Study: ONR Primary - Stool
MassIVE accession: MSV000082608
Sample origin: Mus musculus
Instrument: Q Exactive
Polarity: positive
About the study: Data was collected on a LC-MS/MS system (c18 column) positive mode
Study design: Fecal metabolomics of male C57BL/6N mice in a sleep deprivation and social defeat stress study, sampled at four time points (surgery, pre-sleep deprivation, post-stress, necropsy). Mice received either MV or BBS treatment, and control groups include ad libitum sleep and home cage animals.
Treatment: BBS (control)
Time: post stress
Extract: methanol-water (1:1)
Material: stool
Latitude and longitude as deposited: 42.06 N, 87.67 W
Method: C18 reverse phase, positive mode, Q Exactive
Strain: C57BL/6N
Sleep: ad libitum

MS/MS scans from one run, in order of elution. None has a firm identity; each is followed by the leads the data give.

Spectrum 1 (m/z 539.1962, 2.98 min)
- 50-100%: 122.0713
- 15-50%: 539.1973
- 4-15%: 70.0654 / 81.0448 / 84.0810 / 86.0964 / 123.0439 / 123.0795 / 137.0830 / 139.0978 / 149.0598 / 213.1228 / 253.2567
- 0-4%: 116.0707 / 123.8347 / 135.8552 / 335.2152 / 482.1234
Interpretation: By mass alone: 139.0978 C6H11N4+, 123.0439 C7H7O2+, 122.0713 C6H8N3+, 84.0810 C5H10N+, 81.0448 C4H5N2+. No formula scored well. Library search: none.

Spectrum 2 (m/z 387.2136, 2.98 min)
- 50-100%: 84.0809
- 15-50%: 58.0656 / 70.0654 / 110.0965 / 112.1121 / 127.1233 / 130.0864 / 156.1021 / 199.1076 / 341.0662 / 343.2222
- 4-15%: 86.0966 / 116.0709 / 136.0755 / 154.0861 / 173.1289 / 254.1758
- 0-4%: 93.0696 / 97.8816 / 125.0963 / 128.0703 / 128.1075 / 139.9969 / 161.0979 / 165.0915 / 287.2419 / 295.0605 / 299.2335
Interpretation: By mass alone: 156.1021 C8H14NO2+, 154.0861 C8H12NO2+, 136.0755 C8H10NO+, 130.0864 C6H12NO2+, 127.1233 C7H15N2+, 112.1121 C7H14N+, 110.0965 C7H12N+, 86.0966 C5H12N+, 84.0809 C5H10N+, 70.0654 C4H8N+, 58.0656 C3H8N+. No formula scored well. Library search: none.

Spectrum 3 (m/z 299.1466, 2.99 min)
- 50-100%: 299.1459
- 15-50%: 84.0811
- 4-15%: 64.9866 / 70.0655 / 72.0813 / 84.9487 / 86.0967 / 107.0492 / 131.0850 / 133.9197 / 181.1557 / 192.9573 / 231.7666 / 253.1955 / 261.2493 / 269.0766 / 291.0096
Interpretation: By mass alone: 131.0850 C10H11+, 107.0492 C7H7O+, 86.0967 C5H12N+, 84.0811 C5H10N+, 72.0813 C4H10N+, 70.0655 C4H8N+. No formula scored well. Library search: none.

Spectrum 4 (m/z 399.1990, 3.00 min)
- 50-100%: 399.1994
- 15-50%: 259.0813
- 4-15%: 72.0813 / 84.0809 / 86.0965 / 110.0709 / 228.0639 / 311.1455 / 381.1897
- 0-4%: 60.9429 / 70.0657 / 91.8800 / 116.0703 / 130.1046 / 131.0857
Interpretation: Precursor loses H2O to 381.1897. By mass alone: 131.0857 C10H11+, 116.0703 C5H10NO2+, 110.0709 C5H8N3+, 86.0965 C5H12N+, 84.0809 C5H10N+, 72.0813 C4H10N+, 70.0657 C4H8N+. No formula scored well. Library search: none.

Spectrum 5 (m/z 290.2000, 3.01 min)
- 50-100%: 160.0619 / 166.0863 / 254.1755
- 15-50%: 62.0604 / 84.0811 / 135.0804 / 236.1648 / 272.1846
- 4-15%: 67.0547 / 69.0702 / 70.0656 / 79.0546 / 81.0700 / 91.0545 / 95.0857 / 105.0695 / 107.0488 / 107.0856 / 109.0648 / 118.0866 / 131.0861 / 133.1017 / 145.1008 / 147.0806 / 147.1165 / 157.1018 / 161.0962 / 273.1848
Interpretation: By mass alone: 95.0857 C7H11+, 84.0811 C5H10N+, 81.0700 C6H9+, 79.0546 C6H7+, 70.0656 C4H8N+, 69.0702 C5H9+, 67.0547 C5H7+, 62.0604 C2H8NO+. No formula scored well. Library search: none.

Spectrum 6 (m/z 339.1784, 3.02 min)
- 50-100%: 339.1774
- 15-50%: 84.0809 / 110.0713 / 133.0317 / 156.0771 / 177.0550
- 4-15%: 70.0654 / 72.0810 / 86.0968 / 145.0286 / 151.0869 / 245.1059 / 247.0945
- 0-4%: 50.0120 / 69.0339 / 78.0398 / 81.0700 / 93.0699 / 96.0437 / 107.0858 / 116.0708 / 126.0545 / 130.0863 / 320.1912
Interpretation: By mass alone: 151.0869 C8H11N2O+, 130.0863 C6H12NO2+, 116.0708 C5H10NO2+, 110.0713 C5H8N3+, 107.0858 C8H11+, 93.0699 C7H9+, 86.0968 C5H12N+, 84.0809 C5H10N+, 81.0700 C6H9+, 72.0810 C4H10N+, 70.0654 C4H8N+, 69.0339 C4H5O+. No formula scored well. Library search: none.

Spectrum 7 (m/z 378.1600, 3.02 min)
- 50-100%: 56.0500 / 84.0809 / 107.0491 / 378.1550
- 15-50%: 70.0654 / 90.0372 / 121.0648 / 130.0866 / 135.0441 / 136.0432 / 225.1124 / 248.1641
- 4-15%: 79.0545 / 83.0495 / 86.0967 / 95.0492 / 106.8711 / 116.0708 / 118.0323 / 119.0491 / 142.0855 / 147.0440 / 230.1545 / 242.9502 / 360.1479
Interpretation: By mass alone: 130.0866 C6H12NO2+, 121.0648 C8H9O+, 116.0708 C5H10NO2+, 107.0491 C7H7O+, 95.0492 C6H7O+, 86.0967 C5H12N+, 84.0809 C5H10N+, 83.0495 C5H7O+, 79.0545 C6H7+, 70.0654 C4H8N+, 56.0500 C3H6N+. No formula scored well. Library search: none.

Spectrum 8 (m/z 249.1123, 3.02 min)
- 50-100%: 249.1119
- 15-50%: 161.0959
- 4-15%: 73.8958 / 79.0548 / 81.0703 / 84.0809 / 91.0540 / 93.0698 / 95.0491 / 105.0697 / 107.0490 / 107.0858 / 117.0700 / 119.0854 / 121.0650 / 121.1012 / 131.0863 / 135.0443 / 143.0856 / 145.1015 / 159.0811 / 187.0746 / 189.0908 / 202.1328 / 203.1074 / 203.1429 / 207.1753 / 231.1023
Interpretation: Precursor loses H2O to 231.1023, CH2O2 to 203.1074, C2H4O2 to 189.0908, C5H8O4 to 117.0700. By mass alone: 145.1015 C11H13+, 143.0856 C11H11+, 121.1012 C9H13+, 121.0650 C8H9O+, 119.0854 C9H11+, 117.0700 C9H9+, 107.0858 C8H11+, 107.0490 C7H7O+, 105.0697 C8H9+, 95.0491 C6H7O+, 93.0698 C7H9+, 91.0540 C7H7+, 84.0809 C5H10N+, 81.0703 C6H9+, 79.0548 C6H7+. No formula scored well. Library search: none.

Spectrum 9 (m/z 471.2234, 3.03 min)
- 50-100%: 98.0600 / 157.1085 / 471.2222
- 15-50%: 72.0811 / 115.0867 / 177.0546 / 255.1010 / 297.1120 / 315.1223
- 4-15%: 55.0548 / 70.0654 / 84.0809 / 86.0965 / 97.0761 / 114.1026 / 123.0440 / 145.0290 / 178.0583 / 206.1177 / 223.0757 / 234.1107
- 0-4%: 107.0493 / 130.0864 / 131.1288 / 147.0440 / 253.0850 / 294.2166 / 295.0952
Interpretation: By mass alone: 157.1085 C6H13N4O+, 131.1288 C5H15N4+, 130.0864 C6H12NO2+, 123.0440 C7H7O2+, 115.0867 C5H11N2O+, 114.1026 C5H12N3+, 107.0493 C7H7O+, 98.0600 C5H8NO+, 97.0761 C5H9N2+, 86.0965 C5H12N+, 84.0809 C5H10N+, 72.0811 C4H10N+, 70.0654 C4H8N+, 55.0548 C4H7+. Ranked ion formulas (unconfirmed): C24H31N4O6+ 0.18. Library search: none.

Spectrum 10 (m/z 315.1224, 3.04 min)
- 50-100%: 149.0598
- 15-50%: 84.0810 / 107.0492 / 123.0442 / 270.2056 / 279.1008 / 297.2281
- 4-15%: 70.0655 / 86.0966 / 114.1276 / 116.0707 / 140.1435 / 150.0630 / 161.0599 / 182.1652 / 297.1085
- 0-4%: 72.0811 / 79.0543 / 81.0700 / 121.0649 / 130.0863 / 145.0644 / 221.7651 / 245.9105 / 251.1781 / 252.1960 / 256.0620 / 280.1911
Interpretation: Precursor loses 2 H2O to 279.1008. By mass alone: 123.0442 C7H7O2+, 116.0707 C5H10NO2+, 114.1276 C7H16N+, 107.0492 C7H7O+, 86.0966 C5H12N+, 84.0810 C5H10N+, 70.0655 C4H8N+. No formula scored well. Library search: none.

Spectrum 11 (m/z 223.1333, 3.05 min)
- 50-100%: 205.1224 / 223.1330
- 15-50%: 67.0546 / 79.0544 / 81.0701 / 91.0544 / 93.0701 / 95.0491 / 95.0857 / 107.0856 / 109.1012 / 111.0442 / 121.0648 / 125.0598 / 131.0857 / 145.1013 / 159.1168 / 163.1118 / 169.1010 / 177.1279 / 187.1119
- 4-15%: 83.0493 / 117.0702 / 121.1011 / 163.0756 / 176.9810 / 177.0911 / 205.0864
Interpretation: Precursor loses H2O to 205.1224, 2 H2O to 187.1119, CH2O2 to 177.1279, CH2O2 + H2O to 159.1168. By mass alone: 163.1118 C11H15O+, 159.1168 C12H15+, 145.1013 C11H13+, 131.0857 C10H11+, 125.0598 C7H9O2+, 121.1011 C9H13+, 121.0648 C8H9O+, 117.0702 C9H9+, 111.0442 C6H7O2+, 109.1012 C8H13+, 107.0856 C8H11+, 95.0857 C7H11+, 95.0491 C6H7O+, 93.0701 C7H9+, 91.0544 C7H7+, 83.0493 C5H7O+, 81.0701 C6H9+, 79.0544 C6H7+, 67.0546 C5H7+. No formula scored well. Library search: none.

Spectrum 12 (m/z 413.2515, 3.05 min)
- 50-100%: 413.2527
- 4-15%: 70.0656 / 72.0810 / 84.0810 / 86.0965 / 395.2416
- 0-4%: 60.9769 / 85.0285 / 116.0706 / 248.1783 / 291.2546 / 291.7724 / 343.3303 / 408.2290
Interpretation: Precursor loses H2O to 395.2416. By mass alone: 116.0706 C5H10NO2+, 86.0965 C5H12N+, 85.0285 C4H5O2+, 84.0810 C5H10N+, 72.0810 C4H10N+, 70.0656 C4H8N+. No formula scored well. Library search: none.

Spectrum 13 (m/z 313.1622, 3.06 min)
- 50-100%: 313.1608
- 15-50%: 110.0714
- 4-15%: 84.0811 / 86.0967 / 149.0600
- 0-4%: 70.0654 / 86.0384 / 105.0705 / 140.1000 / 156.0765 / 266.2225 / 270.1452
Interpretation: By mass alone: 156.0765 C6H10N3O2+, 110.0714 C5H8N3+, 105.0705 C8H9+, 86.0967 C5H12N+, 84.0811 C5H10N+, 70.0654 C4H8N+. Ranked ion formulas (unconfirmed): C12H21N6O4+ 0.15. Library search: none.

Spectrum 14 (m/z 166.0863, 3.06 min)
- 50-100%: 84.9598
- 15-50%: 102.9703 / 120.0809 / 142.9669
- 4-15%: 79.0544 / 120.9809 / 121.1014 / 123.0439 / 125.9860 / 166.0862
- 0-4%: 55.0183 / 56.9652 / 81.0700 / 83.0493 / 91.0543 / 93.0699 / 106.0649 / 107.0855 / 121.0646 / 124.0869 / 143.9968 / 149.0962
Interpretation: Ion formula C9H12NO2+; adduct and structure open. Much of the strong signal is not assigned to this ion.

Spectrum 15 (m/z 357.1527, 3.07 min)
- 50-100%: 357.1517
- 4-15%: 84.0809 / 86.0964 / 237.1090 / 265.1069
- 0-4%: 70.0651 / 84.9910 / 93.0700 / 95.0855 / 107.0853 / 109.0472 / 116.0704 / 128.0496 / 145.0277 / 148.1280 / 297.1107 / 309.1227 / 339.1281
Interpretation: By mass alone: 128.0496 C9H6N+, 116.0704 C5H10NO2+, 107.0853 C8H11+, 95.0855 C7H11+, 93.0700 C7H9+, 86.0964 C5H12N+, 84.0809 C5H10N+, 70.0651 C4H8N+. Ranked ion formulas (unconfirmed): C11H26N4O7P+ 0.21. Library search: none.

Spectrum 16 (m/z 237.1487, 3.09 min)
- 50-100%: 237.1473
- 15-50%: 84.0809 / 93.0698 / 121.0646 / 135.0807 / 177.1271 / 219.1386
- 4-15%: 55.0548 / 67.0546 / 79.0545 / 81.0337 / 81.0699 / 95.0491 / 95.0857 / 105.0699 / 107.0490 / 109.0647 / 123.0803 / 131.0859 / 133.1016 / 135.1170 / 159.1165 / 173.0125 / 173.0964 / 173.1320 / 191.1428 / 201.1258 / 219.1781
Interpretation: Precursor loses H2O to 219.1386, CH2O2 to 191.1428, C2H4O2 to 177.1271, CH2O2 + H2O to 173.1320. By mass alone: 173.1320 C13H17+, 159.1165 C12H15+, 135.1170 C10H15+, 135.0807 C9H11O+, 133.1016 C10H13+, 131.0859 C10H11+, 123.0803 C8H11O+, 121.0646 C8H9O+, 109.0647 C7H9O+, 107.0490 C7H7O+, 105.0699 C8H9+, 95.0857 C7H11+, 95.0491 C6H7O+, 93.0698 C7H9+, 84.0809 C5H10N+, 81.0699 C6H9+, 81.0337 C5H5O+, 79.0545 C6H7+, 67.0546 C5H7+, 55.0548 C4H7+. No formula scored well. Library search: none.

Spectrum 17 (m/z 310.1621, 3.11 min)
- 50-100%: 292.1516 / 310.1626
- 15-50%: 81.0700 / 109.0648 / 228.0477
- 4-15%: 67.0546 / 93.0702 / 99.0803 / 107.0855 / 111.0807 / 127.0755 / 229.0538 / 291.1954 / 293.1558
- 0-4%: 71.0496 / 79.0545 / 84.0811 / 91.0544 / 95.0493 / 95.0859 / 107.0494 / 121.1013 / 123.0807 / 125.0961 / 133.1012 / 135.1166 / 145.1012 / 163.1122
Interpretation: C14H25NNaO5+; most likely C14H25NO5 as [M+Na]+. No structure assigned. This ion alone may not settle the call. (p = 0.88).
Peak formulas, by exact mass: 67.0546 C5H7+ | 79.0545 C6H7+ | 81.0700 C6H9+ | 93.0702 C7H9+ | 95.0859 C7H11+ | 99.0803 C6H11O+ | 107.0855 C8H11+ | 109.0648 C7H9O+ | 111.0807 C7H11O+ | 127.0755 C7H11O2+ | 292.1516 C14H23NNaO4+ (loss of H2O) | 310.1626 precursor

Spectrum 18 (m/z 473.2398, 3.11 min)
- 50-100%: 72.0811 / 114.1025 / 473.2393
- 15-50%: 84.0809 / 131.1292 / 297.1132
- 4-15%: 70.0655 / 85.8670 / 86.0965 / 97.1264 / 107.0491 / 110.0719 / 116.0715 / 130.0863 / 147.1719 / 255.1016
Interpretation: C24H33N4O6+; most likely C24H32N4O6 as [M+H]+. No structure assigned. A better scan would help confirm this. (p = 0.86).
Peak formulas, by exact mass: 70.0655 C4H8N+ | 72.0811 C4H10N+ | 84.0809 C5H10N+ | 86.0965 C5H12N+ | 107.0491 C7H7O+ | 110.0719 C5H8N3+ | 114.1025 C5H12N3+ | 116.0715 C5H10NO2+ | 130.0863 C6H12NO2+ | 131.1292 C5H15N4+ | 255.1016 C16H15O3+ | 297.1132 C18H17O4+ | 473.2393 precursor

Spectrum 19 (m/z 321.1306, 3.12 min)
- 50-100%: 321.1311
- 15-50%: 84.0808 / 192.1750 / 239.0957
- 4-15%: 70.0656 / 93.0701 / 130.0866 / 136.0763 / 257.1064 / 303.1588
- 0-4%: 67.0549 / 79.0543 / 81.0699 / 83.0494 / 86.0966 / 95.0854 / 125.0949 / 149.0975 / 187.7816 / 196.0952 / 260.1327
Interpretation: By mass alone: 130.0866 C6H12NO2+, 95.0854 C7H11+, 93.0701 C7H9+, 86.0966 C5H12N+, 84.0808 C5H10N+, 83.0494 C5H7O+, 81.0699 C6H9+, 79.0543 C6H7+, 70.0656 C4H8N+, 67.0549 C5H7+. No formula scored well. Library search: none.
